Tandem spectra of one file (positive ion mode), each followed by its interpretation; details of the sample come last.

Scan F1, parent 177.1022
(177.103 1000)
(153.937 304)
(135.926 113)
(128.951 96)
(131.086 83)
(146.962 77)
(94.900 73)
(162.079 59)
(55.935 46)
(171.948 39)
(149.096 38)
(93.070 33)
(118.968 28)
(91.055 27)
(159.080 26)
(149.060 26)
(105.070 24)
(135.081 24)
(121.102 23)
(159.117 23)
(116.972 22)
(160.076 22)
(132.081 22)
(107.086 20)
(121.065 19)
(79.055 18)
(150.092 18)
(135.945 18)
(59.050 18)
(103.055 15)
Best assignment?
Tentative composition C10H13N2O+. tR 184 s.

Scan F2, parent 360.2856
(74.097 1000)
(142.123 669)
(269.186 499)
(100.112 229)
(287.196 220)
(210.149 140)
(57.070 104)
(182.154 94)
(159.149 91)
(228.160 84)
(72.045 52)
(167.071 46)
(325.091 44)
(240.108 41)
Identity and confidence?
C18H38N3O4+; most likely C18H34N2O4 as [M+NH4]+. No structure assigned. A better scan would help confirm this. tR 195 s.
Annotated peaks: 57.070 = C4H9+; 72.045 = C3H6NO+; 74.097 = C4H12N+; 100.112 = C6H14N+; 142.123 = C8H16NO+; 159.149 = C8H19N2O+; 167.071 = C9H11O3+; 182.154 = C11H20NO+; 228.160 = C12H22NO3+

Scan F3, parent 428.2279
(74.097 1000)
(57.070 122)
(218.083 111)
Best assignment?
Low-mass fragments fit 74.097 C4H12N+, 57.070 C4H9+. Formula: undetermined. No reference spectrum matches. tR 195 s.

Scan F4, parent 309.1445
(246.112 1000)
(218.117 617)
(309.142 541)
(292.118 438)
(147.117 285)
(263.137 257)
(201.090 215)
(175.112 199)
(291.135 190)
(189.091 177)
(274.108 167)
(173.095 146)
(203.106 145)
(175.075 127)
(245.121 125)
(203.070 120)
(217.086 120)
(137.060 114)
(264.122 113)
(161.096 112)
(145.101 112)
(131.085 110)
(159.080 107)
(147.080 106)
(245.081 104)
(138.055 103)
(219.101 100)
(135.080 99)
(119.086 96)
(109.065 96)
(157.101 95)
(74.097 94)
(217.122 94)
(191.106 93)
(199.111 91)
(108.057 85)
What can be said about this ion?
Precursor loses NH3 to 292.118, H2O to 291.135, H2O + NH3 to 274.108. Low-mass fragments fit 157.101 C12H13+, 147.117 C11H15+, 119.086 C9H11+, 109.065 C7H9O+, 74.097 C4H12N+. Formula: undetermined. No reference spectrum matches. tR 189 s.

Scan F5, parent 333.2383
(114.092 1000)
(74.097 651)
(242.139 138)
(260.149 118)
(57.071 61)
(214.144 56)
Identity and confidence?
C16H33N2O5+; most likely C16H29NO5 as [M+NH4]+. No structure assigned. tR 183 s.
Annotated peaks: 57.071 = C4H9+; 74.097 = C4H12N+; 114.092 = C6H12NO+; 214.144 = C11H20NO3+; 260.149 = C12H22NO5+ loss of C4H11N

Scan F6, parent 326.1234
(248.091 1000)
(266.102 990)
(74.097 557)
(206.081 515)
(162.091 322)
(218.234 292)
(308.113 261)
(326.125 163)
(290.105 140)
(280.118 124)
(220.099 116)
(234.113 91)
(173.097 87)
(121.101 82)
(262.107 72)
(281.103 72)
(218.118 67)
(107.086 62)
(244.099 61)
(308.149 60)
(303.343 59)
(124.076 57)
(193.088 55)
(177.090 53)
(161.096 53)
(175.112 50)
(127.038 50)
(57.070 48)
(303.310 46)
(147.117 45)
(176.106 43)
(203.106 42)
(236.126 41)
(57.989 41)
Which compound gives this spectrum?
C15H20NO7+; most likely C15H19NO7 as [M+H]+. No structure assigned. tR 193 s.
Annotated peaks: 57.070 = C4H9+; 74.097 = C4H12N+; 107.086 = C8H11+; 121.101 = C9H13+; 124.076 = C7H10NO+; 147.117 = C11H15+; 161.096 = C11H13O+; 162.091 = C10H12NO+; 173.097 = C12H13O+; 175.112 = C12H15O+; 206.081 = C11H12NO3+; 218.118 = C13H16NO2+; 234.113 = C13H16NO3+ loss of C2H4O4; 248.091 = C13H14NO4+ loss of C2H6O3; 280.118 = C14H18NO5+ loss of CH2O2; 281.103 = C14H17O6+ loss of CH3NO; 308.113 = C15H18NO6+ loss of H2O; 326.125 = precursor

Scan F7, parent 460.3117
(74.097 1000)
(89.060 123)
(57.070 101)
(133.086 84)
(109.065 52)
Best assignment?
Low-mass fragments fit 109.065 C7H9O+, 89.060 C4H9O2+, 74.097 C4H12N+, 57.070 C4H9+. Formula: undetermined. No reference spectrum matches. tR 187 s.

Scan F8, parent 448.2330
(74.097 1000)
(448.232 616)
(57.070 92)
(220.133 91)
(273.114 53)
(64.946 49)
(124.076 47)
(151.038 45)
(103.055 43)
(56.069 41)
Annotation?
Low-mass fragments fit 74.097 C4H12N+, 57.070 C4H9+. Formula: undetermined. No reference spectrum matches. tR 189 s.

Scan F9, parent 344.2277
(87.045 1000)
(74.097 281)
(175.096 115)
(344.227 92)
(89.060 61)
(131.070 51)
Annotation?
Tentative composition C14H34NO8+. tR 193 s.
Annotated peaks: 87.045 = C4H7O2+; 89.060 = C4H9O2+; 131.070 = C6H11O3+; 175.096 = C8H15O4+; 344.227 = precursor

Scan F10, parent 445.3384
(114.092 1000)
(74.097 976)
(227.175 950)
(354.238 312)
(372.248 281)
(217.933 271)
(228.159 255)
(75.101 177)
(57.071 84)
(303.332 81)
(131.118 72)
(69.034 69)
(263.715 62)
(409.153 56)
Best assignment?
Low-mass fragments fit 131.118 C6H15N2O+, 114.092 C6H12NO+, 74.097 C4H12N+. Formula candidates: C22H45N4O5+ (score 0.31, explains 53%). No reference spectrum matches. tR 187 s.

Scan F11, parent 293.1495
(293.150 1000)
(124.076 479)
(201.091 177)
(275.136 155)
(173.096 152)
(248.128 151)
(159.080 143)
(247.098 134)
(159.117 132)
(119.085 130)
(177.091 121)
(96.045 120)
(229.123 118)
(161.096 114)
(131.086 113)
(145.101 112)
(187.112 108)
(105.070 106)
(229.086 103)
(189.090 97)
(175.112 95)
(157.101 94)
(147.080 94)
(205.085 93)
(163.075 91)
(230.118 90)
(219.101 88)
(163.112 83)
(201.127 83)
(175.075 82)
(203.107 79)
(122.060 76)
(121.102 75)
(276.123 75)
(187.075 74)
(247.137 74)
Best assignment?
Tentative composition C15H21N2O4+. A better scan would help confirm this. tR 195 s.
Annotated peaks: 96.045 = C5H6NO+; 105.070 = C8H9+; 119.085 = C9H11+; 121.102 = C9H13+; 122.060 = C7H8NO+; 124.076 = C7H10NO+; 131.086 = C10H11+; 145.101 = C11H13+; 147.080 = C10H11O+; 157.101 = C12H13+; 159.080 = C11H11O+; 159.117 = C12H15+; 161.096 = C11H13O+; 163.075 = C10H11O2+; 163.112 = C11H15O+; 173.096 = C12H13O+; 175.075 = C11H11O2+; 175.112 = C12H15O+; 177.091 = C11H13O2+; 187.112 = C13H15O+; 201.091 = C13H13O2+ loss of C2H8N2O2; 203.107 = C13H15O2+ loss of C2H6N2O2; 229.086 = C14H13O3+ loss of CH8N2O; 230.118 = C14H16NO2+ loss of CH5NO2; 276.123 = C15H18NO4+ loss of NH3; 293.150 = precursor

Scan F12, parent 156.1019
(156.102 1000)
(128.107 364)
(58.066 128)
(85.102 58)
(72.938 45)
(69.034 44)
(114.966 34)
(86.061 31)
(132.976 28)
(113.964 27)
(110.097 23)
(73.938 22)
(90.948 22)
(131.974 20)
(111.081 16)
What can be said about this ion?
C8H14NO2+; most likely C8H13NO2 as [M+H]+. No structure assigned. tR 185 s.
Structure candidates for C8H13NO2 [M+H]+, most likely first: 3,3,4,4-tetramethylpyrrolidine-2,5-dione, CC1(C)C(=O)NC(=O)C1(C)C, p=0.12; 3-methyl-4-propan-2-ylpyrrolidine-2,5-dione, CC(C)C1C(=O)NC(=O)C1C, p=0.03; none of these, p=0.85
Annotated peaks: 58.066 = C3H8N+ loss of C5H6O2; 69.034 = C4H5O+ loss of C4H9NO; 85.102 = C6H13+ loss of C2HNO2; 86.061 = C4H8NO+ loss of C4H6O; 110.097 = C7H12N+ loss of CH2O2; 111.081 = C7H11O+ loss of CH3NO; 128.107 = C7H14NO+ loss of CO; 156.102 = precursor

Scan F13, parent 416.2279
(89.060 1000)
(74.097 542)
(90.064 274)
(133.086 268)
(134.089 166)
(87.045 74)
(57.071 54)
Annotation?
Tentative composition C20H34NO8+. The call may need more than this one scan. tR 186 s.
Annotated peaks: 57.071 = C4H9+; 74.097 = C4H12N+; 87.045 = C4H7O2+; 89.060 = C4H9O2+; 133.086 = C6H13O3+

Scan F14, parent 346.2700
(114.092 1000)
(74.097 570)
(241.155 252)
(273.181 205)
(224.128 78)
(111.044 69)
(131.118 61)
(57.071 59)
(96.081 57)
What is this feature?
Tentative composition C17H36N3O4+. This ion alone may not settle the call. tR 192 s.
Annotated peaks: 57.071 = C4H9+; 74.097 = C4H12N+; 96.081 = C6H10N+; 111.044 = C6H7O2+; 114.092 = C6H12NO+; 131.118 = C6H15N2O+; 273.181 = C13H25N2O4+ loss of C4H11N

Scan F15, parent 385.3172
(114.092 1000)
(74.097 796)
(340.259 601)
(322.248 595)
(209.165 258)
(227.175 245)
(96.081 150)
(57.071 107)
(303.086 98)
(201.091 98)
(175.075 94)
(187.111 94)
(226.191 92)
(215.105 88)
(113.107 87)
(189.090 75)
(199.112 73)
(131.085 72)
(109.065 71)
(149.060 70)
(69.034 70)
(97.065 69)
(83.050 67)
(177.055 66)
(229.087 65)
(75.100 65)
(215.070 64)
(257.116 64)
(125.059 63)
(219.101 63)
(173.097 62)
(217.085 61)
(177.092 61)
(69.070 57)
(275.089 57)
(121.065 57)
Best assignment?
Low-mass fragments fit 114.092 C6H12NO+, 113.107 C6H13N2+, 109.065 C7H9O+, 97.065 C6H9O+, 96.081 C6H10N+, 83.050 C5H7O+, 74.097 C4H12N+, 69.070 C5H9+, 69.034 C4H5O+. Formula: undetermined. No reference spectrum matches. tR 185 s.

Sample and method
Source given for the study: environmental samples
Instrument: Q Exactive
Study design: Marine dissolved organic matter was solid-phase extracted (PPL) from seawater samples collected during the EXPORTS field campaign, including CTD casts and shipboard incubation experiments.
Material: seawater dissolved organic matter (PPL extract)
Setting: shipboard incubation experiment
Method: LC-MS/MS positive mode, Q Exactive
Study: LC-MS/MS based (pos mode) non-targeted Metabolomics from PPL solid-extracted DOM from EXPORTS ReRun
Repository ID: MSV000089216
